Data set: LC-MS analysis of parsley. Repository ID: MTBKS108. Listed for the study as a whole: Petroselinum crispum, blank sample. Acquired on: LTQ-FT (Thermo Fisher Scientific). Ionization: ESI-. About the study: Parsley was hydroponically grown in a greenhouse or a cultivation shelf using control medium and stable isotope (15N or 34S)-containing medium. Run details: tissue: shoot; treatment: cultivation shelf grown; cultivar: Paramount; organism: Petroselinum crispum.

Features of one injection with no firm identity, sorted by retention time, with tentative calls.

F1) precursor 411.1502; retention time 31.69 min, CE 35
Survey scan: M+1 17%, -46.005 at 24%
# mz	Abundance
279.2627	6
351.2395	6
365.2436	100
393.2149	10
Tentative composition C16H27O12-. A better scan would help confirm this. Some main peaks are unassigned, so the spectrum may be mixed.

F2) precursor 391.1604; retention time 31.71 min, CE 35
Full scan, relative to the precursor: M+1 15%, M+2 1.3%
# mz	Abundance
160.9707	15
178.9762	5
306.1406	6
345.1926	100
Tentative composition C17H27O10-. A better scan would help confirm this. Some main peaks are unassigned, so the spectrum may be mixed.

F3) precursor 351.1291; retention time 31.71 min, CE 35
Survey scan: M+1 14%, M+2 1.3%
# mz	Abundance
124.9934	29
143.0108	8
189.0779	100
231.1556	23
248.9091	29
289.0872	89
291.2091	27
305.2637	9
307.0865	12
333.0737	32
Tentative composition C14H23O10-. Some main peaks are unassigned, so the spectrum may be mixed.

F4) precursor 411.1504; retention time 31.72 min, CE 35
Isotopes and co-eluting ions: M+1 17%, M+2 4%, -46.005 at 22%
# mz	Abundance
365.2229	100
Tentative composition C16H27O12-. A better scan would help confirm this. Some main peaks are unassigned, so the spectrum may be mixed.

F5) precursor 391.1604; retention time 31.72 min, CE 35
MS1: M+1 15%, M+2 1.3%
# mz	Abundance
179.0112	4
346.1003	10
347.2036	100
Tentative composition C17H27O10-. A better scan would help confirm this. Some main peaks are unassigned, so the spectrum may be mixed.

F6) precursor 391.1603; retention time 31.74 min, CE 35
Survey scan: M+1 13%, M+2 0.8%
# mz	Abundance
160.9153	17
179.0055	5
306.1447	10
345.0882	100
Tentative composition C17H27O10-. A better scan would help confirm this. Some main peaks are unassigned, so the spectrum may be mixed.

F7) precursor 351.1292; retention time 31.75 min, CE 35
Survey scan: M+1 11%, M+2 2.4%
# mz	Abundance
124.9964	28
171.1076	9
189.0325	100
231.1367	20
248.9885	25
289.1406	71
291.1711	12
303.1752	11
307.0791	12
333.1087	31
Tentative composition C14H23O10-. A better scan would help confirm this. Some main peaks are unassigned, so the spectrum may be mixed.

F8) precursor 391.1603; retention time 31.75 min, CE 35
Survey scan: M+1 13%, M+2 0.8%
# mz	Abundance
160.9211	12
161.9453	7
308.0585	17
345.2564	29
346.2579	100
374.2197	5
Tentative composition C17H27O10-. A better scan would help confirm this. Some main peaks are unassigned, so the spectrum may be mixed.

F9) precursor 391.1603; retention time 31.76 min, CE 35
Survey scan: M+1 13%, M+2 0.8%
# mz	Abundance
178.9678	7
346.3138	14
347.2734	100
Tentative composition C17H27O10-. A better scan would help confirm this. Some main peaks are unassigned, so the spectrum may be mixed.

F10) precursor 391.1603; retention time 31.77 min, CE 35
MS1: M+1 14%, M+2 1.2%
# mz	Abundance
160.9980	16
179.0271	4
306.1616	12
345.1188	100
C17H27O10-; most likely C16H26O8 as [M+HCOO]-. No structure assigned. A better scan would help confirm this.
Chance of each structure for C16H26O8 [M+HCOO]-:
- Rehmapicroside, CC1=C(C(=O)O)C(C)(C)CCC1OC1OC(CO)C(O)C(O)C1O: 0.23
- something else: 0.77
Annotated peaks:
- 345.1188: C15H21O9- (C2H6O lost)

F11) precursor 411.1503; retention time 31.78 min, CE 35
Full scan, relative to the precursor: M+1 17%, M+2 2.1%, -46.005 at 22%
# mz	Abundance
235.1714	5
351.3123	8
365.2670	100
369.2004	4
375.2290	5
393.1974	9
Tentative composition C16H27O12-. A better scan would help confirm this. Some main peaks are unassigned, so the spectrum may be mixed.

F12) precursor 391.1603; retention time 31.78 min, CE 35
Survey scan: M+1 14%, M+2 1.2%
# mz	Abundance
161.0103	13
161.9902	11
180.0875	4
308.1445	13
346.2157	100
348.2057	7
Tentative composition C17H27O10-. A better scan would help confirm this. Some main peaks are unassigned, so the spectrum may be mixed.

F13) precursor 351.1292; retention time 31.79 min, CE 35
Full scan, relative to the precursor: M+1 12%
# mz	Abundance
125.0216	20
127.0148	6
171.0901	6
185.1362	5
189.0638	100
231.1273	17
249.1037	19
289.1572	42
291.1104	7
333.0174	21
Tentative composition C14H23O10-. Some main peaks are unassigned, so the spectrum may be mixed.

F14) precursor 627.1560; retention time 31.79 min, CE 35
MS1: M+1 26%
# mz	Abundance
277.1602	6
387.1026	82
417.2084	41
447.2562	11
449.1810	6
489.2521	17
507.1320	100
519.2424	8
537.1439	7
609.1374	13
Tentative composition C27H31O17-. A better scan would help confirm this.

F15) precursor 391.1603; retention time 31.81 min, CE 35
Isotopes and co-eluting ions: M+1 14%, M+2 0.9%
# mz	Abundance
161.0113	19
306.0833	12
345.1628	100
Tentative composition C17H27O10-. A better scan would help confirm this. Some main peaks are unassigned, so the spectrum may be mixed.

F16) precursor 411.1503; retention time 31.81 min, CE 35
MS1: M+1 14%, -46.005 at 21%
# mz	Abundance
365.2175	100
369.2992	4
Tentative composition C16H27O12-. A better scan would help confirm this. Some main peaks are unassigned, so the spectrum may be mixed.

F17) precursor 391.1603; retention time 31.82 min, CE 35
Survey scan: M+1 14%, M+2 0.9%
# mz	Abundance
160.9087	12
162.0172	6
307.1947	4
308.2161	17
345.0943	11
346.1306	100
Tentative composition C17H27O10-. A better scan would help confirm this. Some main peaks are unassigned, so the spectrum may be mixed.

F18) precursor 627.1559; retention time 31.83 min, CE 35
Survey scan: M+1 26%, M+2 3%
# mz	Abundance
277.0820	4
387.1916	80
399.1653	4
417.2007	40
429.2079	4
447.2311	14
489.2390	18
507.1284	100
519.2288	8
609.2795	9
Tentative composition C27H31O17-. A better scan would help confirm this. Some main peaks are unassigned, so the spectrum may be mixed.

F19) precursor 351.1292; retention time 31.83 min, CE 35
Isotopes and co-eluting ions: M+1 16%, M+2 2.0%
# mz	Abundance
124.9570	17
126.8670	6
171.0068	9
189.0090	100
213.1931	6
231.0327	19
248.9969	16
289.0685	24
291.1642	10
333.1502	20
Tentative composition C14H23O10-. A better scan would help confirm this. Some main peaks are unassigned, so the spectrum may be mixed.

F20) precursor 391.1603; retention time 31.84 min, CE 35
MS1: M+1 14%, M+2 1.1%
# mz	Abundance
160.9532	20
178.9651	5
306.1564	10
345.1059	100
Tentative composition C17H27O10-. A better scan would help confirm this. Some main peaks are unassigned, so the spectrum may be mixed.

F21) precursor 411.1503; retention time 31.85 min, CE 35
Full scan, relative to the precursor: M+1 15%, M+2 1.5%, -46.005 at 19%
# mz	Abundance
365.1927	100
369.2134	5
Tentative composition C16H27O12-. A better scan would help confirm this. Some main peaks are unassigned, so the spectrum may be mixed.

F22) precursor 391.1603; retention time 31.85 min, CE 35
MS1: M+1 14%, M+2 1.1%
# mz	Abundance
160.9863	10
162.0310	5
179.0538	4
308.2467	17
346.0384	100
Tentative composition C17H27O10-. A better scan would help confirm this. Some main peaks are unassigned, so the spectrum may be mixed.

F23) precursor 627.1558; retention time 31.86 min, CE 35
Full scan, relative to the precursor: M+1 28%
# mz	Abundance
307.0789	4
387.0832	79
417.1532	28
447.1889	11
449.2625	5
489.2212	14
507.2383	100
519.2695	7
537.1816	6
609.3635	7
Tentative composition C27H31O17-. A better scan would help confirm this. Some main peaks are unassigned, so the spectrum may be mixed.

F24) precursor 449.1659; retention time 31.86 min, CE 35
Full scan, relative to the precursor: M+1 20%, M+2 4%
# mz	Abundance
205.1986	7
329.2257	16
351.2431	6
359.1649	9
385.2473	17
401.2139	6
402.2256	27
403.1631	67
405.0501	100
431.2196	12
Tentative composition C19H29O12-. Some main peaks are unassigned, so the spectrum may be mixed.

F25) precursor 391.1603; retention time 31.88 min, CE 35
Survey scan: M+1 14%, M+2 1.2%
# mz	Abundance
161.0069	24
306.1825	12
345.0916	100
Tentative composition C17H27O10-. A better scan would help confirm this. Some main peaks are unassigned, so the spectrum may be mixed.

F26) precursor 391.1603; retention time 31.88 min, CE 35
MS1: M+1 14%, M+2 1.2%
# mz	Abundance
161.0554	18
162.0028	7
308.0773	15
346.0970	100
Tentative composition C17H27O10-. A better scan would help confirm this. Some main peaks are unassigned, so the spectrum may be mixed.

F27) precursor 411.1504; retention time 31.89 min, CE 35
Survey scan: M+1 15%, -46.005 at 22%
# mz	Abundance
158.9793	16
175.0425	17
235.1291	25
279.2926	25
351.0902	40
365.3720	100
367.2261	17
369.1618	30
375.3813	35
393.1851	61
Tentative composition C16H27O12-. A better scan would help confirm this. Some main peaks are unassigned, so the spectrum may be mixed.

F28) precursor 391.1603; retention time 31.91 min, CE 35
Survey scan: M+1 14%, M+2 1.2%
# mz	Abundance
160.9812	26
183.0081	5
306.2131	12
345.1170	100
Tentative composition C17H27O10-. A better scan would help confirm this.

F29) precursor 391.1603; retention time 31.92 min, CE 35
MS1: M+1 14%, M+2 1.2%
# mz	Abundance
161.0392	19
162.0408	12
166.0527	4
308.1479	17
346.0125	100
Tentative composition C17H27O10-. A better scan would help confirm this. Some main peaks are unassigned, so the spectrum may be mixed.

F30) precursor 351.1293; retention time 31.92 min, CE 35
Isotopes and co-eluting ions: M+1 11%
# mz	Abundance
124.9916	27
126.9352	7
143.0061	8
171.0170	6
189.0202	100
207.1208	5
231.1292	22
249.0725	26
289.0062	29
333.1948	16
Tentative composition C14H23O10-. A better scan would help confirm this. Some main peaks are unassigned, so the spectrum may be mixed.

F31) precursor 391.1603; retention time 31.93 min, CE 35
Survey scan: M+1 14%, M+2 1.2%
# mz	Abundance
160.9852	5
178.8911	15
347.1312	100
Tentative composition C17H27O10-. A better scan would help confirm this. Some main peaks are unassigned, so the spectrum may be mixed.

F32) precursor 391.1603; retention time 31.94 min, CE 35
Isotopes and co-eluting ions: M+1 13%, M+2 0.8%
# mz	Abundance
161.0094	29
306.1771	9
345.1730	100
Tentative composition C17H27O10-. A better scan would help confirm this. Some main peaks are unassigned, so the spectrum may be mixed.

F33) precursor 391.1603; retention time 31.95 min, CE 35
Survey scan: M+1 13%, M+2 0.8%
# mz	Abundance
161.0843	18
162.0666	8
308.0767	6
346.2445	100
Tentative composition C17H27O10-. A better scan would help confirm this. Some main peaks are unassigned, so the spectrum may be mixed.

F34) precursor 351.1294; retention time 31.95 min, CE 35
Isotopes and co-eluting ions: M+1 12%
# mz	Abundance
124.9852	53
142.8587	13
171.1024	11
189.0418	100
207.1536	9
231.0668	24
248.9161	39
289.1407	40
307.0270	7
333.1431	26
Tentative composition C14H23O10-. A better scan would help confirm this. Some main peaks are unassigned, so the spectrum may be mixed.
